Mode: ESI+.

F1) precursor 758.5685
422.422;3 | 443.351;2 | 478.420;37 | 479.385;11 [C26H56O5P+] | 480.422;2 | 496.377;100 [C25H55NO6P+] | 497.378;29 | 498.375;5 | 502.386;66 | 503.368;23 | 504.351;5 | 520.372;18 [C27H55NO6P+] | 521.363;6 [C27H54O7P+] | 574.541;2 | 575.558;23 [C35H76O3P+] | 576.564;10 | 698.639;3
ID: Ion formula probably C42H81NO8P+. RT = 13.0 min

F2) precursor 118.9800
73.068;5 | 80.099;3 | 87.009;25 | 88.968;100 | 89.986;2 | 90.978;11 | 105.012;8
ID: Likely inorganic or metal-containing ion. A better scan would help confirm this. RT = 13.0 min

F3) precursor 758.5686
422.400;2 | 478.404;37 [C26H57NO4P+] | 479.390;12 | 496.370;100 | 497.372;30 | 498.357;4 [C24H53NO7P+] | 502.375;63 | 503.346;22 [C27H52O6P+] | 504.361;4 | 520.351;18 | 521.369;7 | 574.546;2 | 575.544;20 [C38H71O3+] | 576.559;11 | 698.524;2 | 699.630;2
ID: A weak lead: PC 34:2, C42H80NO8P, [M+H]+. A better scan would help confirm this. RT = 13.0 min

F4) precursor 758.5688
422.396;2 | 478.395;38 | 479.397;11 | 496.356;100 [C28H51NO4P+] | 497.354;31 | 498.343;4 | 502.345;70 [C23H53NO8P+] | 503.343;24 | 504.336;4 | 520.340;17 [C26H51NO7P+] | 521.317;7 | 575.513;21 | 576.533;9 [C37H70NO3+] | 577.493;2 | 698.562;3 | 699.592;2
ID: Ion formula probably C42H81NO8P+. A better scan would help confirm this. RT = 13.0 min

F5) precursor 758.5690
422.387;2 | 443.418;3 | 478.416;40 | 479.426;13 | 496.404;100 | 497.400;30 | 498.354;4 | 502.412;78 | 503.409;24 [C32H55O4+] | 504.379;5 [C27H55NO5P+] | 520.370;19 | 521.372;7 | 522.414;3 | 575.593;23 | 576.566;10 | 577.564;3 | 698.634;3
ID: Likely the lipid PC 34:2 (C42H80NO8P, [M+H]+). A better scan would help confirm this. RT = 13.0 min

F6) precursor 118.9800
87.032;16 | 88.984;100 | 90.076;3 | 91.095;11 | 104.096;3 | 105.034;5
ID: Likely inorganic or metal-containing ion. A better scan would help confirm this. RT = 13.1 min

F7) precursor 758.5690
422.431;2 | 478.416;38 | 479.411;11 [C30H55O4+] | 496.395;100 | 497.374;26 [C29H54O4P+] | 498.342;6 | 502.405;65 [C28H57NO4P+] | 503.400;22 | 504.393;5 | 519.297;3 | 520.394;18 | 521.395;6 | 522.357;3 | 575.568;21 | 576.562;10 | 577.559;3 | 698.659;4 | 699.595;2
ID: A weak lead: PC 34:2, C42H80NO8P, [M+H]+. A better scan would help confirm this. RT = 13.1 min

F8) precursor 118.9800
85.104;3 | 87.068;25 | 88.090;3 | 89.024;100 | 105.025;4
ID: Likely inorganic or metal-containing ion. A better scan would help confirm this. RT = 13.1 min

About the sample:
Source: Homo sapiens
Acquired on: LTQ Orbitrap Velos (Thermo Scientific)
Material: maternal plasma
Title: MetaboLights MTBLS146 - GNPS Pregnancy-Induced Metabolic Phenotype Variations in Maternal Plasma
